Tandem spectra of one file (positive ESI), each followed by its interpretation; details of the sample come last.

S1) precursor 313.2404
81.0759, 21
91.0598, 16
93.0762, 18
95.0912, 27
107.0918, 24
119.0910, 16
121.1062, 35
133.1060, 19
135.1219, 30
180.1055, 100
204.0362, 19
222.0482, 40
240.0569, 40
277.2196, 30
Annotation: Neutral losses: 2 H2O to 277.2196. Observed at 5.5 min.

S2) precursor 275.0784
84.0506, 5
84.0849, 9
130.0545, 6
130.0922, 9
138.0587, 5
159.0327, 100 C9H5NO2+•
174.9714, 5
183.0285, 6 C7H4N4NaO+ (loss of C3H8O3)
198.9348, 9
216.9472, 22
226.9928, 5
234.9543, 63
252.9672, 8
Annotation: Tentatively Deoxyinosine, O=c1[nH]cnc2c1ncn2C1CC(O)C(CO)O1 or a related isomer (C10H12N4O4, [M+Na]+). Observed at 0.8 min.
Chance of each structure for C10H12N4O4 [M+Na]+: Deoxyinosine, O=c1[nH]cnc2c1ncn2C1CC(O)C(CO)O1, p=0.45 | something else, p=0.55

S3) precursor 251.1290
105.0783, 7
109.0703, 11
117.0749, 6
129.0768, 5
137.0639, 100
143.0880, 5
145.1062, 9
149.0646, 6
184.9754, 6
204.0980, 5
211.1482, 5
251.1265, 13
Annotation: Best ion formula, uncertain: C14H19O4+. Much of the strong signal is not assigned to this ion. Observed at 4.5 min.

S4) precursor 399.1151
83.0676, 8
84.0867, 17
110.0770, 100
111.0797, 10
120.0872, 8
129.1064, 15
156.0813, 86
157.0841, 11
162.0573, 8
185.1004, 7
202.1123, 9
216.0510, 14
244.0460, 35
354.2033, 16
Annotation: Small ions: 156.0813 C11H10N+. Observed at 2.9 min.

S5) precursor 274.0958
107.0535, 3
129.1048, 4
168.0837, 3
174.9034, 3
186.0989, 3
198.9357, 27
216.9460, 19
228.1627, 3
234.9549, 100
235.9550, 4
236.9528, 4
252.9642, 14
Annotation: Reads as inorganic or metal-containing ion. Observed at 2.4 min.

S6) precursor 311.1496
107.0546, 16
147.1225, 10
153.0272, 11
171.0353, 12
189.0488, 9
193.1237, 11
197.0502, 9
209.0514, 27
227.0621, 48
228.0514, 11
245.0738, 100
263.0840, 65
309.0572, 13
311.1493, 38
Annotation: No annotation. Observed at 3.8 min.

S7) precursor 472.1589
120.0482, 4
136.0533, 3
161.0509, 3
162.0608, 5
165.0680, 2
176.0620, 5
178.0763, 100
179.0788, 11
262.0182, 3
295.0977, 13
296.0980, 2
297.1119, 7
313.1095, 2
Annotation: Best ion formula, uncertain: C20H22N7O7+. This scan alone may not settle the call. Observed at 2.7 min.

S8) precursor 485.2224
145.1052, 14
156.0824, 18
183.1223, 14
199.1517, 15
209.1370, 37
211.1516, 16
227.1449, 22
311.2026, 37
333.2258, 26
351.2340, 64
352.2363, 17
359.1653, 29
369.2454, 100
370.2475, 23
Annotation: The ion is C24H37O8S+. This scan alone may not settle the call. Observed at 4.5 min.

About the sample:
Species: Mus musculus
MS platform: impact
Preparation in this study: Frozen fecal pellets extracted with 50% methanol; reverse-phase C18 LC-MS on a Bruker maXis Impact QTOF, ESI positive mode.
Sample metadata: infection phase: post; material: feces; treatment: Trypanosoma cruzi infection (CL+Luc); health: Chagas disease (infected); latitude and longitude as deposited: 32.84 N, 117.26 W; time: day 90 post-infection; method: LC-MS C18 positive ESI, maXis Impact; extract: 50% methanol
Keywords: Chagas, fecal, Trypanosoma cruzi
